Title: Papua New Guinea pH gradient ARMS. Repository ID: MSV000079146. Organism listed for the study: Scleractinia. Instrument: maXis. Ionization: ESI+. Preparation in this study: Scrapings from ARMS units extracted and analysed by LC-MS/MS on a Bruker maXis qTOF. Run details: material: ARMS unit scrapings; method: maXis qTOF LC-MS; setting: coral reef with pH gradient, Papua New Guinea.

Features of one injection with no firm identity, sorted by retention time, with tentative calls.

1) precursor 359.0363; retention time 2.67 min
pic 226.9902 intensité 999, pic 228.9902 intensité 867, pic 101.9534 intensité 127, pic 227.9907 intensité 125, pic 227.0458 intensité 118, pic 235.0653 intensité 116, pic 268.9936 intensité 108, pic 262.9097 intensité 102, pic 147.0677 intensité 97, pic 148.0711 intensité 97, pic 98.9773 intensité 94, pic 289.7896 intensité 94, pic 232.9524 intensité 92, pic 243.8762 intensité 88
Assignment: Tentative composition C12H16BrN4O4+. This scan alone may not settle the call. Confidence 0.71.
Structure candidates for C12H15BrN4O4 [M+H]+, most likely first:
- CNc1ncnc2c1c(Br)cn2C1OC(CO)C(O)C1O 0.25
- none of these 0.75
Fragment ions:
- m/z 148.0711 C4H10N3O3+
- m/z 232.9524 C6H6BrN2O3+
- m/z 268.9936 C10H10BrN2O2+ loss of C2H6N2O2

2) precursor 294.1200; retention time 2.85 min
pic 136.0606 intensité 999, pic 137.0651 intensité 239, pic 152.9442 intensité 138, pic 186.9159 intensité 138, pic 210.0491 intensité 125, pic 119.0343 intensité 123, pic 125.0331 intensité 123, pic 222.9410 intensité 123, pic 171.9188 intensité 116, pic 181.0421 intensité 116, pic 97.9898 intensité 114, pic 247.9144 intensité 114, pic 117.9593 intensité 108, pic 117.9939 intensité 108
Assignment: C12H16N5O4+; most likely C12H15N5O4 as [M+H]+. No structure assigned. This scan alone may not settle the call. Confidence 0.90.
Structure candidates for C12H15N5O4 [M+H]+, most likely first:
- COC(=O)C1CC(n2cnc3c(N)ncnc32)OC1CO 0.21
- CC(=O)OC1CC(n2cnc3c(N)ncnc32)OC1CO 0.03
- none of these 0.76
Fragment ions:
- m/z 125.0331 C5H5N2O2+
- m/z 210.0491 C8H8N3O4+ loss of C4H8N2

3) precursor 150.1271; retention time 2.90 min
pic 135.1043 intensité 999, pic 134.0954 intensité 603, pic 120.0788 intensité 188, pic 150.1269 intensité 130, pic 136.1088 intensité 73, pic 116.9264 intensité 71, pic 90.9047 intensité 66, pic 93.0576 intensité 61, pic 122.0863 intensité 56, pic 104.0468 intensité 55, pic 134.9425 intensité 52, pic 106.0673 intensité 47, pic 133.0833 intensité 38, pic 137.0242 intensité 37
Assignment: Tentative composition C10H16N+. Confidence 0.90.
Fragment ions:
- m/z 120.0788 C8H10N+ loss of C2H6
- m/z 134.0954 C9H12N+ loss of CH4
- m/z 150.1269 C10H16N+ precursor

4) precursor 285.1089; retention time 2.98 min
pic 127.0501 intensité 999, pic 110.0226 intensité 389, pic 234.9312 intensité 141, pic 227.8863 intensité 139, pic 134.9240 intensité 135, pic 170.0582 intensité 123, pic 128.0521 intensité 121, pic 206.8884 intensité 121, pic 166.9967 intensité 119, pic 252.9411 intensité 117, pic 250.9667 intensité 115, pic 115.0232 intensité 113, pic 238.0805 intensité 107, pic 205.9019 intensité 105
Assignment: Tentative composition C12H17N2O6+. Confidence 0.89.
Structure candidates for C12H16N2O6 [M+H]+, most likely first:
- 3'-O-Acetylthymidine, CC(=O)OC1CC(n2cc(C)c(=O)[nH]c2=O)OC1CO 0.08
- Cc1cn(C2OC3(CO)C(C)OC2C3O)c(=O)[nH]c1=O 0.05
- none of these 0.87
Fragment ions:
- m/z 110.0226 C5H4NO2+
- m/z 127.0501 C5H7N2O2+
- m/z 170.0582 C11H8NO+

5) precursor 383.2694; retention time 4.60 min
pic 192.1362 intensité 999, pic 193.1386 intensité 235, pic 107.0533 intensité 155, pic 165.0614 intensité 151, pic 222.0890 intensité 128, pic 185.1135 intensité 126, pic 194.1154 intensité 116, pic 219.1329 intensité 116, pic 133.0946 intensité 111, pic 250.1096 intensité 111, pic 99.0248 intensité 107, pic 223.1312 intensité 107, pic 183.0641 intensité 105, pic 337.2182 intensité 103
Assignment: Tentative composition C24H35N2O2+. Another ion of the same compound would help confirm this. Some main peaks are unassigned, so the spectrum may be mixed.

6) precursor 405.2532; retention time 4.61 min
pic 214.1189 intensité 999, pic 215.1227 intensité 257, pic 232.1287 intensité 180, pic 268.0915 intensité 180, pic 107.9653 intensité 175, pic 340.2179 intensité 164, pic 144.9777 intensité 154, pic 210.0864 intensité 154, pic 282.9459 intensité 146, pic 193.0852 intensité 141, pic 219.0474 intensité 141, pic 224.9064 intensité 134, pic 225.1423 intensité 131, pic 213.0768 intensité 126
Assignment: Tentative composition C24H34N2NaO2+. Another ion of the same compound would help confirm this. Some main peaks are unassigned, so the spectrum may be mixed.

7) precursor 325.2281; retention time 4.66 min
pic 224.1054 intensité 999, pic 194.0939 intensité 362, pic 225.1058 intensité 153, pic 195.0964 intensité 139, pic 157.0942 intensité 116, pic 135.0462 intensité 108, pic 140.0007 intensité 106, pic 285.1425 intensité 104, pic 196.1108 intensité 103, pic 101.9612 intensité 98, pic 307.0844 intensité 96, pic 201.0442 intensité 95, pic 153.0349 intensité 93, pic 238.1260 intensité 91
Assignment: Tentative composition C21H29N2O+. This scan alone may not settle the call. Confidence 0.82.
Fragment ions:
- m/z 194.0939 C14H12N+
- m/z 196.1108 C14H14N+
- m/z 224.1054 C15H14NO+

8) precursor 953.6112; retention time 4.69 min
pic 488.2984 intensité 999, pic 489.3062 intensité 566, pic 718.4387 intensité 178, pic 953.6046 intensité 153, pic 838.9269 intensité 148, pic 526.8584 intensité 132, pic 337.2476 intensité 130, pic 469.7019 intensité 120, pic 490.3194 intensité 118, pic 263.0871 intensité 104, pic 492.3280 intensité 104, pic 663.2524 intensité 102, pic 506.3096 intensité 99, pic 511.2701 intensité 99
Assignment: Ion formula C52H86N2NaO12+; adduct and structure open. This scan alone may not settle the call. Confidence 0.91.

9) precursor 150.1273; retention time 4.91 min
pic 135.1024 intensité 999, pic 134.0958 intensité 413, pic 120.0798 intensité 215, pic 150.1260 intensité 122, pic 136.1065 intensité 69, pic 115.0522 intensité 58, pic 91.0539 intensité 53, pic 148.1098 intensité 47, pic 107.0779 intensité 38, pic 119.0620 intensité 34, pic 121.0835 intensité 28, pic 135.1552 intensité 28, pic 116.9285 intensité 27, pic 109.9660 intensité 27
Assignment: Tentative composition C10H16N+. Confidence 0.90.
Fragment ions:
- m/z 91.0539 C7H7+ loss of C3H9N
- m/z 120.0798 C8H10N+ loss of C2H6
- m/z 134.0958 C9H12N+ loss of CH4
- m/z 150.1260 C10H16N+ precursor

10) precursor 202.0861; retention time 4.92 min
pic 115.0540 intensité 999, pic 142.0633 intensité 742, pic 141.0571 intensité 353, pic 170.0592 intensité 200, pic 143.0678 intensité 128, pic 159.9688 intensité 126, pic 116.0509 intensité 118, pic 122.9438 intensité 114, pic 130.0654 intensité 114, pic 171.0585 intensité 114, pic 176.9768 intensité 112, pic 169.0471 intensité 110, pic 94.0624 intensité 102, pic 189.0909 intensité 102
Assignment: Tentative composition C12H12NO2+. This scan alone may not settle the call. Confidence 0.87.
Fragment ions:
- m/z 115.0540 C9H7+ loss of C3H5NO2
- m/z 116.0509 C8H6N+ loss of C4H6O2
- m/z 130.0654 C9H8N+ loss of C3H4O2
- m/z 142.0633 C10H8N+ loss of C2H4O2
- m/z 170.0592 C11H8NO+ loss of CH4O

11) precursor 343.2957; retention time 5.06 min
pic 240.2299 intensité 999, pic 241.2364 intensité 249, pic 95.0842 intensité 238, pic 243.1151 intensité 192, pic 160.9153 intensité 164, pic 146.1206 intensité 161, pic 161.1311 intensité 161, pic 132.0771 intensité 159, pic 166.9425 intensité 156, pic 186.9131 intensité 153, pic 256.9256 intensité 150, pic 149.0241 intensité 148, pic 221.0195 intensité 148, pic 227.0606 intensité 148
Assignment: Tentative composition C19H39N2O3+.

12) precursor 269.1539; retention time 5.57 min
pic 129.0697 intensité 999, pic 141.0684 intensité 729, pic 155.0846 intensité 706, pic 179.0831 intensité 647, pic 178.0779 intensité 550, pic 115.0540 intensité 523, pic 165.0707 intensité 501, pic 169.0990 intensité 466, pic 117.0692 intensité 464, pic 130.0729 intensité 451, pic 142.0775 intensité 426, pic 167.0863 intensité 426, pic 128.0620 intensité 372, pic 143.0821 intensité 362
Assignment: Tentative composition C18H21O2+. Confidence 0.84.
Fragment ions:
- m/z 115.0540 C9H7+
- m/z 117.0692 C9H9+
- m/z 129.0697 C10H9+
- m/z 141.0684 C11H9+
- m/z 155.0846 C12H11+
- m/z 165.0707 C13H9+
- m/z 167.0863 C13H11+
- m/z 169.0990 C13H13+
- m/z 179.0831 C14H11+ loss of C4H10O2

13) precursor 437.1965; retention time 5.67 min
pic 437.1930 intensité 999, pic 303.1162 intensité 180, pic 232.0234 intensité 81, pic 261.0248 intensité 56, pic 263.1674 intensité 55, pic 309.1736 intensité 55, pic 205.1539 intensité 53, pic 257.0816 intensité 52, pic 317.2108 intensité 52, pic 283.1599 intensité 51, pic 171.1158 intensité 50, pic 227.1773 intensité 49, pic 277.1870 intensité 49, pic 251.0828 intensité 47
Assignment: Tentative composition C24H30NaO6+. Another ion of the same compound would help confirm this.

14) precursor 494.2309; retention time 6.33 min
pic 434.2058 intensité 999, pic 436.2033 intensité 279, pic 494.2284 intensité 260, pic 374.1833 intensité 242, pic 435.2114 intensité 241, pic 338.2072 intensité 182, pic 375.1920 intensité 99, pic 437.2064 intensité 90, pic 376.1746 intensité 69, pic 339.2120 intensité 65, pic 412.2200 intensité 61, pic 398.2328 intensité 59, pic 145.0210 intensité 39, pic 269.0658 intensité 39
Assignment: Tentative composition C24H38ClNNaO6+. Confidence 0.78.
Fragment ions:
- m/z 434.2058 C22H34ClNNaO4+ loss of C2H4O2
- m/z 494.2284 C24H38ClNNaO6+ precursor

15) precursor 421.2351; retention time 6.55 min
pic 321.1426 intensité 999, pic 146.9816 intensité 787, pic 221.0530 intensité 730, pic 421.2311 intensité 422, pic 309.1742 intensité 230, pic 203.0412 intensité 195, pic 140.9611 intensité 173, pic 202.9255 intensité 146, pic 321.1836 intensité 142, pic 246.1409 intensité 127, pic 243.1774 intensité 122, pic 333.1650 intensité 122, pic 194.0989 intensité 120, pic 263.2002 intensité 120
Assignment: [M+Na]+ of C18H39O7P; best candidate, uncertain: Tri(butoxyethyl)phosphate, CCCCOCCOP(=O)(OCCOCCCC)OCCOCCCC. Confidence 0.61.
Structure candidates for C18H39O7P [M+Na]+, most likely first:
- Tri(butoxyethyl)phosphate, CCCCOCCOP(=O)(OCCOCCCC)OCCOCCCC 0.64
- none of these 0.36
Fragment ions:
- m/z 146.9816 C2H5NaO4P+
- m/z 321.1426 C12H27NaO6P+
- m/z 321.1836 C15H30O5P+
- m/z 421.2311 C18H39NaO7P+ precursor

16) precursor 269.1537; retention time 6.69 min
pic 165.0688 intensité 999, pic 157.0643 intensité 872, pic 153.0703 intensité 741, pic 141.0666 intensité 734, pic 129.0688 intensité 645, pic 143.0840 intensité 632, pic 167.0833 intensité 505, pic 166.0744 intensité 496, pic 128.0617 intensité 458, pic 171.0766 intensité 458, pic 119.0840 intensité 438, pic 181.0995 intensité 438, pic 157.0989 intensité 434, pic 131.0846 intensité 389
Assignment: Tentative composition C18H21O2+. Confidence 0.84.
Fragment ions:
- m/z 119.0840 C9H11+
- m/z 129.0688 C10H9+
- m/z 131.0846 C10H11+
- m/z 143.0840 C11H11+
- m/z 153.0703 C12H9+
- m/z 157.0643 C11H9O+
- m/z 157.0989 C12H13+
- m/z 165.0688 C13H9+
- m/z 167.0833 C13H11+
- m/z 181.0995 C14H13+ loss of C4H8O2

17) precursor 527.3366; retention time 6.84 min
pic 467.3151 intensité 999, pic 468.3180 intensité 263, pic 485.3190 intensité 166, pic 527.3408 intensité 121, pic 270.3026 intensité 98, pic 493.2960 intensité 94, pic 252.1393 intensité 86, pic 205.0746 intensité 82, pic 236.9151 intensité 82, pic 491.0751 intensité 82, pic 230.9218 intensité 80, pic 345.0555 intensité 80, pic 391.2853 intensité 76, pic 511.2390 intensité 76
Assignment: Tentative composition C30H48NaO6+. Confidence 0.63.
Fragment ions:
- m/z 485.3190 C28H46NaO5+ loss of C2H2O

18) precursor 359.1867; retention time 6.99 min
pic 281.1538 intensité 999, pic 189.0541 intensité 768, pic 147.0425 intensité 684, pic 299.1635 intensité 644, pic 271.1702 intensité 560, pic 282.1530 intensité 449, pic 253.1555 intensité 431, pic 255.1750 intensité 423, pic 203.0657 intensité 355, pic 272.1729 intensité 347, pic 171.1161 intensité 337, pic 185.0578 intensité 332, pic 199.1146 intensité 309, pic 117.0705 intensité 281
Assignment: Tentative composition C21H27O5+. Confidence 0.84.
Fragment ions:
- m/z 117.0705 C9H9+
- m/z 147.0425 C9H7O2+
- m/z 171.1161 C13H15+
- m/z 185.0578 C12H9O2+
- m/z 189.0541 C11H9O3+
- m/z 253.1555 C18H21O+
- m/z 255.1750 C18H23O+
- m/z 271.1702 C18H23O2+ loss of C3H4O3
- m/z 281.1538 C19H21O2+ loss of C2H6O3
- m/z 299.1635 C19H23O3+ loss of C2H4O2

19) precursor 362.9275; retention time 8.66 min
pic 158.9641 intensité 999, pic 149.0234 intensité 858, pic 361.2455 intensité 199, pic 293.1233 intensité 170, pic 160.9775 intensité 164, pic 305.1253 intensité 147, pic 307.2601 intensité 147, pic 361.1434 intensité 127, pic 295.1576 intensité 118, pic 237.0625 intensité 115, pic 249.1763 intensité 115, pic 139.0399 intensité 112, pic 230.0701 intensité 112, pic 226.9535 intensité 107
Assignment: Likely salt cluster ion: C5H5O10Na6+. This scan alone may not settle the call. Confidence 0.93.

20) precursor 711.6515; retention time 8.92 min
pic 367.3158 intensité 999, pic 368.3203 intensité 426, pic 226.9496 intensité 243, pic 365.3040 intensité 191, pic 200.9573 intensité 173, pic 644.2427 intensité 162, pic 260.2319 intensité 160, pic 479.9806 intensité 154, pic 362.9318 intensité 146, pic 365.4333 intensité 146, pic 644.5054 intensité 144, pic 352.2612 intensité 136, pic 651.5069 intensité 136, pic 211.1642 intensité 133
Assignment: Tentative composition C42H88NaO6+. This scan alone may not settle the call. Some main peaks are unassigned, so the spectrum may be mixed.

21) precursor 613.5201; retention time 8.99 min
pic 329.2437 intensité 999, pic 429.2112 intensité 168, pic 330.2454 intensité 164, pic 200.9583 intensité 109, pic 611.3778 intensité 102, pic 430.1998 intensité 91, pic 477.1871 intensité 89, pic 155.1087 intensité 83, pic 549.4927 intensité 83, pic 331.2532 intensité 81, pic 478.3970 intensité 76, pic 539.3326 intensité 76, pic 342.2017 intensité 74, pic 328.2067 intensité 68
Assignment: Tentative composition C40H69O4+. Confidence 0.62.
Fragment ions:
- m/z 329.2437 C22H33O2+

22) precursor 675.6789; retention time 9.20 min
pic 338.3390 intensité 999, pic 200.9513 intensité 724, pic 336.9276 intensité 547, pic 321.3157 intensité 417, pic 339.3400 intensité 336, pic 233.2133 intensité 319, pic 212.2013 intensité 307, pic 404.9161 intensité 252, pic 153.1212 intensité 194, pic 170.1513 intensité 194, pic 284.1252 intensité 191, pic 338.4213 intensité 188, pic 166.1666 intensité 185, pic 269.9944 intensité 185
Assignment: Tentative composition C44H87N2O2+. Another ion of the same compound would help confirm this. Some main peaks are unassigned, so the spectrum may be mixed.

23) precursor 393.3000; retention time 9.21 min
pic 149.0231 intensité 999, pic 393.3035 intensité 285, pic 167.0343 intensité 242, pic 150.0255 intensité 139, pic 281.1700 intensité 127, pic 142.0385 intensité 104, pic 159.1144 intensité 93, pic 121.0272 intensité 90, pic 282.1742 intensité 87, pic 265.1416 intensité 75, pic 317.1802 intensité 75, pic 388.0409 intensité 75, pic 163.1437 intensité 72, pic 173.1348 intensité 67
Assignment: Ion formula C22H42NaO4+; adduct and structure open. This scan alone may not settle the call.

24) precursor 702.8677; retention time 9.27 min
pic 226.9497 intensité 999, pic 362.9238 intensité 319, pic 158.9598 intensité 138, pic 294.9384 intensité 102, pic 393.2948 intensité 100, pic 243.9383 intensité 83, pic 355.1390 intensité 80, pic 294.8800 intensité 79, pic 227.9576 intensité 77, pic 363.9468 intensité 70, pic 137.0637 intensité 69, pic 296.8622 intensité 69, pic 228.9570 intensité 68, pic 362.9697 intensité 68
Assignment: Likely salt cluster ion: C10H6O16F6Na9+. This scan alone may not settle the call. Confidence 0.89.

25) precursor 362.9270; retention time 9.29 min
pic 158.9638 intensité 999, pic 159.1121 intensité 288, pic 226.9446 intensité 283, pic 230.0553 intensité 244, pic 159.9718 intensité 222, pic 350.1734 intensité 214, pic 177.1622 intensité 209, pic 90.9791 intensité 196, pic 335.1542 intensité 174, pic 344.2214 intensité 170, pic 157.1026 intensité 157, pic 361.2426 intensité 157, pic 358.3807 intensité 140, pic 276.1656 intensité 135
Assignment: Reads as inorganic or metal-containing ion. This scan alone may not settle the call. Confidence 0.77.

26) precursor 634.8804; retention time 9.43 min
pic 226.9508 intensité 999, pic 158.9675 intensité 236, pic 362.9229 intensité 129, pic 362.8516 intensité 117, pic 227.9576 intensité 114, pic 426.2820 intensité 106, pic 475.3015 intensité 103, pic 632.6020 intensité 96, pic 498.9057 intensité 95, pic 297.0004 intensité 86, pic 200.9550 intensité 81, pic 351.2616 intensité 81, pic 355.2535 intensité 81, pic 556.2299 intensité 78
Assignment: Reads as inorganic or metal-containing ion. This scan alone may not settle the call. Confidence 0.77.

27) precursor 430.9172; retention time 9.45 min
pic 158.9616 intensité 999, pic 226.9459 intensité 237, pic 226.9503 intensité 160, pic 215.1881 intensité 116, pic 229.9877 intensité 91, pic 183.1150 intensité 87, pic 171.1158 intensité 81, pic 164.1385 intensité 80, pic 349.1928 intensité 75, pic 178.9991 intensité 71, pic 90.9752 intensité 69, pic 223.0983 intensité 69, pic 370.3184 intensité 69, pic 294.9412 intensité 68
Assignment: Reads as inorganic or metal-containing ion. This scan alone may not settle the call. Confidence 0.77.

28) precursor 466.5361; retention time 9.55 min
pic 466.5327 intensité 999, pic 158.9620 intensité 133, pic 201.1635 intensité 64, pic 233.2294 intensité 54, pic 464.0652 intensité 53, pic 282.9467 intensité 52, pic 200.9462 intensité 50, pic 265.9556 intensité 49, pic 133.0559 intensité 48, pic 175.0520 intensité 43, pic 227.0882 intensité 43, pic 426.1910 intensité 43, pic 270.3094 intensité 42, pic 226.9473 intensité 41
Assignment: Tentative composition C32H68N+. This scan alone may not settle the call.

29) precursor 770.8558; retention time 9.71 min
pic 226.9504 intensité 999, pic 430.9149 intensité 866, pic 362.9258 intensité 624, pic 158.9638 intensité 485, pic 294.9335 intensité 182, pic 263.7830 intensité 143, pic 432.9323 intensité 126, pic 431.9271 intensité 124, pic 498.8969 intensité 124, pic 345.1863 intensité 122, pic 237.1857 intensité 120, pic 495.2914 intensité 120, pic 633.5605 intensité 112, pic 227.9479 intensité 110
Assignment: Likely salt cluster ion: C11H7O18F6Na10+. This scan alone may not settle the call. Confidence 0.88.
